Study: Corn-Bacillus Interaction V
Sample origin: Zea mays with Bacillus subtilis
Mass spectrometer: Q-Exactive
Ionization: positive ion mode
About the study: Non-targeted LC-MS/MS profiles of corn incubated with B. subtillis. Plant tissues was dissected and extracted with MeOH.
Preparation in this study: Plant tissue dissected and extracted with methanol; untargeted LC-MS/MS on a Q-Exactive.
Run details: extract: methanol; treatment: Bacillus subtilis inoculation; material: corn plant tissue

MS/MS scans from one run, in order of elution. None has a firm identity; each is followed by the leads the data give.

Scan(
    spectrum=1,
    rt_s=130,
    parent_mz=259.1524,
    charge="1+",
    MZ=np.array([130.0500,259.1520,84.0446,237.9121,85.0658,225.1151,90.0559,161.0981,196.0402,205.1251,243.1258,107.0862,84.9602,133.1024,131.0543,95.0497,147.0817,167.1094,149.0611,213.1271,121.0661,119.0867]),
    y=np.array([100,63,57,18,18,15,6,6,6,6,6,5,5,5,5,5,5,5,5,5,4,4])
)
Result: Fragments with one fitting formula: 107.0862 C8H11+, 84.0446 C4H6NO+. Often a marker: 84.0446 (glutamate or glutamine fragment); isomers are possible.

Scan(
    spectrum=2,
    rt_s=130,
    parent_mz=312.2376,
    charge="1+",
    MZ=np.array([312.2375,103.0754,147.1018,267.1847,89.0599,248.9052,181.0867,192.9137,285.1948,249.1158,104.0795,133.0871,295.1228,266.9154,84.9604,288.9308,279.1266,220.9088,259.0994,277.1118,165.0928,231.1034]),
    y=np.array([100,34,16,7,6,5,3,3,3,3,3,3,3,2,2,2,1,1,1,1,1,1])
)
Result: Tentative composition C14H34NO6+. The call may need more than this one scan.
Annotated peaks: 312.2375 precursor; 147.1018 C7H15O3+; 103.0754 C5H11O2+; 89.0599 C4H9O2+

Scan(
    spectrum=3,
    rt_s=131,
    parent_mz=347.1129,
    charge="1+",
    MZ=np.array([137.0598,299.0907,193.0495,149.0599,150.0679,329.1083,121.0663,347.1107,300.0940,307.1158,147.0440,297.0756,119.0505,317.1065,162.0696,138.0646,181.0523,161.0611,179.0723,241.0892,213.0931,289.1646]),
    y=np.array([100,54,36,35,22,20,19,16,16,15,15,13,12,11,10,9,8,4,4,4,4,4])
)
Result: The ion is C18H19O7+.
Ranked candidates: 27% guaiacylglycerol-beta-vanillic acid ether, COc1cc(C(O)C(CO)Oc2ccc(C(=O)O)cc2OC)ccc1O as [M+H-H2O]+; 5% COc1cc(C2Oc3cc(C=O)cc(OC)c3OC2CO)ccc1O as [M+H]+; 5% COc1cc(C2Oc3c(OC)cc(C(=O)O)cc3C2CO)ccc1O as [M+H]+; 63% not listed
Annotated peaks: 347.1107 precursor; 299.0907 C17H15O5+ loss of CH4O2; 297.0756 C17H13O5+ loss of CH6O2; 193.0495 C10H9O4+; 150.0679 C9H10O2+•; 149.0599 C9H9O2+; 147.0440 C9H7O2+; 137.0598 C8H9O2+

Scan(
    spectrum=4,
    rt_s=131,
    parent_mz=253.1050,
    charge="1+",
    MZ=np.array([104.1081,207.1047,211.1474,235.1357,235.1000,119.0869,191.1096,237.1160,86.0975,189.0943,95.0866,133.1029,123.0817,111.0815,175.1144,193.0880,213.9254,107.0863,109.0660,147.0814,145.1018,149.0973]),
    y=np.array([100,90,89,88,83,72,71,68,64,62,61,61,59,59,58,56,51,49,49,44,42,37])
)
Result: Fragments with one fitting formula: 107.0863 C8H11+.

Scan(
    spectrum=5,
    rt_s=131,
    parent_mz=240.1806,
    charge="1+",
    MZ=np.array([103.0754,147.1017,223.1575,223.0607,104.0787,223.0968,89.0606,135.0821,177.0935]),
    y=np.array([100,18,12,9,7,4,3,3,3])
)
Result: Best structure, with high confidence: Tetraglyme, COCCOCCOCCOCCOC (C10H22O5, [M+NH4]+). Likely class: Organooxygen compounds. This scan alone may not settle the call.
Ranked candidates for C10H22O5 [M+NH4]+: 91% Tetraglyme, COCCOCCOCCOCCOC; 9% not listed
Annotated peaks: 147.1017 C7H15O3+ loss of C3H11NO2; 103.0754 C5H11O2+

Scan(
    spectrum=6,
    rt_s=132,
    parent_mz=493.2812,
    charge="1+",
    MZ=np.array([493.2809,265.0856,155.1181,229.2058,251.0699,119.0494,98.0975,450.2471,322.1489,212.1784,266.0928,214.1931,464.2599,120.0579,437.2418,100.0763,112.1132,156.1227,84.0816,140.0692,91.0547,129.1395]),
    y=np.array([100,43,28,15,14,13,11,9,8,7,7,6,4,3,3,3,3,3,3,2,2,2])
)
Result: Tentatively O=C1C2c3cc(ccc3OC2c2ccc(O)cc2)C2CC(O)=NCCCN1CCCCNCCCN2 or a related isomer (C28H36N4O4, [M+H]+). Likely class: 2-arylbenzofuran flavonoids.
Ranked candidates for C28H36N4O4 [M+H]+: 35% O=C1C2c3cc(ccc3OC2c2ccc(O)cc2)C2CC(O)=NCCCN1CCCCNCCCN2; 12% O=C1CC2NCCCNCCCCN(CCCN1)C(=O)C=Cc1ccc(O)c(c1)Oc1ccc2cc1; 11% O=C1CC2NCCCNCCCCN(CCCN1)C(=O)C1c3c(cccc32)OC1c1ccc(O)cc1; 6% O=C1CC2NCCCCNCCCN(CCCN1)C(=O)C1c3cc2ccc3OC1c1ccc(O)cc1; 36% not listed
Annotated peaks: 493.2809 precursor; 437.2418 C26H33N2O4+ loss of C2H4N2; 266.0928 C15H12N3O2+; 265.0856 C17H13O3+; 251.0699 C16H11O3+; 155.1181 C8H15N2O+; 129.1395 C7H17N2+; 119.0494 C8H7O+; 100.0763 C5H10NO+; 91.0547 C7H7+; 84.0816 C5H10N+

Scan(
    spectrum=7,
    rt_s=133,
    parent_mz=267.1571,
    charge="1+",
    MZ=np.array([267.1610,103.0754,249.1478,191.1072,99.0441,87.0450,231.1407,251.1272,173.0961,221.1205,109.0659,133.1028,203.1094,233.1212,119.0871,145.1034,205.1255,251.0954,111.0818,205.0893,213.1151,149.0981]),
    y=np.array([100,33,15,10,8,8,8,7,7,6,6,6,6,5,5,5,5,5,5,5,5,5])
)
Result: Fragments with one fitting formula: 103.0754 C5H11O2+, 99.0441 C5H7O2+.

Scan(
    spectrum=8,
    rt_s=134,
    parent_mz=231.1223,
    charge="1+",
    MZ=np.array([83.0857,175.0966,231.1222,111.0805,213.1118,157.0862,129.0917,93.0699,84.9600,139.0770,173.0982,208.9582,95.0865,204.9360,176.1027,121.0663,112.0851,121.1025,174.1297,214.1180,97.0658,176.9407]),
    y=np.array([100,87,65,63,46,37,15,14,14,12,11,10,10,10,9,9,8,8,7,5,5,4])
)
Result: The ion is C11H19O5+. This scan alone may not settle the call.
Ranked candidates for C11H18O5 [M+H]+: 22% 8-(oxiran-2-ylmethoxy)-8-oxooctanoic acid, O=C(O)CCCCCCC(=O)OCC1CO1; 3% O=C1CCCCCCC(=O)OC(CO)CO1 (in silico); 75% not listed
Annotated peaks: 231.1222 precursor; 213.1118 C11H17O4+ loss of H2O; 175.0966 C8H15O4+ loss of C3H4O; 157.0862 C8H13O3+ loss of C3H6O2; 129.0917 C7H13O2+; 111.0805 C7H11O+; 97.0658 C6H9O+; 95.0865 C7H11+; 93.0699 C7H9+; 83.0857 C6H11+

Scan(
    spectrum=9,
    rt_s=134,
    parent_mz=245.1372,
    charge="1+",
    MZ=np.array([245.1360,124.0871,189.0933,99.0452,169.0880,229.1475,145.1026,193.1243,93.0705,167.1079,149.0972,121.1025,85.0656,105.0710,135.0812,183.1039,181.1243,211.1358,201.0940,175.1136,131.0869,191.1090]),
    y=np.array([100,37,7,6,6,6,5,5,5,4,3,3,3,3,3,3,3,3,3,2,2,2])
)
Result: Tentative composition C10H22NaO5+. This scan alone may not settle the call.

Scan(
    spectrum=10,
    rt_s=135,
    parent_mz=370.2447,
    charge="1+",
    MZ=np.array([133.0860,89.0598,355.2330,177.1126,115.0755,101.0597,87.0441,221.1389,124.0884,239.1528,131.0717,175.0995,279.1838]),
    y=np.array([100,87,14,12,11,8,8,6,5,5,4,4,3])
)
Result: C16H36NO8+; most likely C16H32O8 as [M+NH4]+. No structure assigned.
Ranked candidates: 35% 1,4,7,10,13,16,19,22-octaoxacyclotetracosane, C1COCCOCCOCCOCCOCCOCCOCCO1 as [M+NH4]+; 4% NCCOCCOCCOCCOCCOCCOCCOCCO as [M+H]+; 61% not listed
Annotated peaks: 221.1389 C10H21O5+; 177.1126 C8H17O4+; 133.0860 C6H13O3+; 115.0755 C6H11O2+; 101.0597 C5H9O2+; 89.0598 C4H9O2+; 87.0441 C4H7O2+

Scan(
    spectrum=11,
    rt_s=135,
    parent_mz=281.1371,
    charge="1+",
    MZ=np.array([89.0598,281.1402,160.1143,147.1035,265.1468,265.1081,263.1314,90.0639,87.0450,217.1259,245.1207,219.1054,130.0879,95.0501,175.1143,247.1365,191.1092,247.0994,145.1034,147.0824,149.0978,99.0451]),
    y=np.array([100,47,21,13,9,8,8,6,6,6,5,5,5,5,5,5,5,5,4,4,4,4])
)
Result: Tentative composition C15H21O5+. This scan alone may not settle the call.
Ranked candidates for C15H20O5 [M+H]+: 8% C=C1C(=O)OC2C1CCC(C)C1(CCC(=O)O1)C2(C)O; 4% C=C1C(=O)OC2C1CCC(C)C1(O)CCC(=O)OC21C; 3% C=C1C(=O)OC2C1CC(O)C1(C)OC1CCC1(C)OC21; 85% not listed
Annotated peaks: 281.1402 precursor; 265.1081 C14H17O5+ loss of CH4; 95.0501 C6H7O+; 89.0598 C4H9O2+; 87.0450 C4H7O2+

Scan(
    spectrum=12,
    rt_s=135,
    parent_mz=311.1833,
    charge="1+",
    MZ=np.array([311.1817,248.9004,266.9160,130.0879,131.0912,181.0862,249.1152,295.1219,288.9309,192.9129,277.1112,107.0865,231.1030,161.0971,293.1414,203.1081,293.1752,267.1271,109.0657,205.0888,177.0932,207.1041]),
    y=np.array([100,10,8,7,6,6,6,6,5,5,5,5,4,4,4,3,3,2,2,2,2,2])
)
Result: Not annotated.

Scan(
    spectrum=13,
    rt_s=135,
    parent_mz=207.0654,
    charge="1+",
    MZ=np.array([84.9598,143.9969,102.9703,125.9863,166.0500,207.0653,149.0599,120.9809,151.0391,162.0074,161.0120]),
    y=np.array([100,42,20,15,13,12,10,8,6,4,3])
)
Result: Reads as calcium adduct ion (CaC5H15N2O4+).

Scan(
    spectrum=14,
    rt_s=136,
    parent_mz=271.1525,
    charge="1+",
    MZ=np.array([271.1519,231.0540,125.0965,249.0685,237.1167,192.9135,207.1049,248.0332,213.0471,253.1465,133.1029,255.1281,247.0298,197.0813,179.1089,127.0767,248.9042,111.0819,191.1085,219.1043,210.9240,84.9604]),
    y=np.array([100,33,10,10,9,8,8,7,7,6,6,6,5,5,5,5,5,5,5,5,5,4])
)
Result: Likely inorganic or metal-containing ion. This scan alone may not settle the call.

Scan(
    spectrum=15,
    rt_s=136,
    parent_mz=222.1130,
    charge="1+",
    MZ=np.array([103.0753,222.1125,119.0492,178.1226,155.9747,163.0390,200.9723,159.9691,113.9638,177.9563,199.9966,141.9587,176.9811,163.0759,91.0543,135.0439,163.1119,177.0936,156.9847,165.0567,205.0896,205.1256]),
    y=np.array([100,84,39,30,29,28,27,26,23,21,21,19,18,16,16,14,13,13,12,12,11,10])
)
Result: Tentative composition C12H16NO3+.
Annotated peaks: 222.1125 precursor; 178.1226 C11H16NO+ loss of CO2; 163.1119 C11H15O+ loss of CHNO2; 163.0759 C10H11O2+ loss of C2H5NO; 163.0390 C9H7O3+ loss of C3H9N; 135.0439 C8H7O2+ loss of C4H9NO; 119.0492 C8H7O+; 103.0753 C5H11O2+; 91.0543 C7H7+

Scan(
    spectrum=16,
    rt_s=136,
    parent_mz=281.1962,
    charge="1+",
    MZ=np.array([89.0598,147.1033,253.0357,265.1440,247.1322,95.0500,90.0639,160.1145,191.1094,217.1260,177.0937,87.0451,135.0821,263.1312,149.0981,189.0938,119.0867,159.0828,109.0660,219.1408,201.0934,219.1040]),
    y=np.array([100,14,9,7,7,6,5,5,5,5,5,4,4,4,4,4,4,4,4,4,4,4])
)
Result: Tentative composition C13H29O6+.
Annotated peaks: 95.0500 C6H7O+; 89.0598 C4H9O2+; 87.0451 C4H7O2+

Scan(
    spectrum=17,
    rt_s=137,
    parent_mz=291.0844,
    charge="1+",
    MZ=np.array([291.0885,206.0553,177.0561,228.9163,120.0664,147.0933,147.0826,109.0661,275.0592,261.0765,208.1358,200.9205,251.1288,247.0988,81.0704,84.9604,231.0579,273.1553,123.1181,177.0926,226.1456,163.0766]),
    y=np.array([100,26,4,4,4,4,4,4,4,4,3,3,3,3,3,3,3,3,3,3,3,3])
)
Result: Fragments with one fitting formula: 120.0664 C4H10NO3+, 81.0704 C6H9+.

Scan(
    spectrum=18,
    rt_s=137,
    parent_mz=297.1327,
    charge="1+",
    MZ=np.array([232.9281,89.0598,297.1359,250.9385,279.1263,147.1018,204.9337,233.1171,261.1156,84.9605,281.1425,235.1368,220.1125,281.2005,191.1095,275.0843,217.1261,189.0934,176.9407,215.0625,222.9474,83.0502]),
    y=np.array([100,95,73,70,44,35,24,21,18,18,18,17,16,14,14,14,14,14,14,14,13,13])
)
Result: Neutral losses: CH2O2 + H2O to 233.1171. Fragments with one fitting formula: 147.1018 C7H15O3+, 89.0598 C4H9O2+. Often a marker: 89.0598 (polyethylene glycol unit); isomers are possible.

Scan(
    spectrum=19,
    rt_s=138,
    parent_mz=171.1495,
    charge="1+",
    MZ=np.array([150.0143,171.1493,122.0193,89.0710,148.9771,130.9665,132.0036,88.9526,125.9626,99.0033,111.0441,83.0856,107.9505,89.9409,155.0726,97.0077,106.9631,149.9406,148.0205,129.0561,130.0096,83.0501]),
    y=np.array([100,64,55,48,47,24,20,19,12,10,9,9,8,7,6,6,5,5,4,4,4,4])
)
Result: Tentative composition C9H19N2O+. Another ion of the same compound would help confirm this. Much of the strong signal is not assigned to this ion.

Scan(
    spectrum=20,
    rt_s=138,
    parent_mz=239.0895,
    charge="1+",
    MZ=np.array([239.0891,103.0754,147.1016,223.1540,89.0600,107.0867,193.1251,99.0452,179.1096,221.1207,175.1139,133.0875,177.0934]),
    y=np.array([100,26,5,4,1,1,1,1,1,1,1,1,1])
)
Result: [M+Na]+ of C10H16O5; best candidate, uncertain: Lactone G (AA-DEG), O=C1CCCCC(=O)OCCOCCO1. Another ion of the same compound would help confirm this.
Annotated peaks: 239.0891 precursor; 147.1016 C7H15O3+ loss of C3HNaO2; 103.0754 C5H11O2+; 89.0600 C4H9O2+

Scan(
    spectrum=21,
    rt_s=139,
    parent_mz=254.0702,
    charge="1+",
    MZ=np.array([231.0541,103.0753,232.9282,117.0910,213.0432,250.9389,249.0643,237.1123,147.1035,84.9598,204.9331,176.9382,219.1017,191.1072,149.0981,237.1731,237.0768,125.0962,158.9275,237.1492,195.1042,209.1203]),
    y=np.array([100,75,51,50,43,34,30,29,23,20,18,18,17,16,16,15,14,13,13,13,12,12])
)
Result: Fragments with one fitting formula: 125.0962 C8H13O+, 117.0910 C6H13O2+, 103.0753 C5H11O2+.

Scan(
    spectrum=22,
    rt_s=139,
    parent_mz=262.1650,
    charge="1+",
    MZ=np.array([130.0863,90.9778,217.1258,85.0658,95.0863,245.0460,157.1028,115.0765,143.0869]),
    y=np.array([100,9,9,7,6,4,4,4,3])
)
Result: Tentative composition C12H24NO5+.
Annotated peaks: 130.0863 C6H12NO2+; 95.0863 C7H11+; 85.0658 C5H9O+
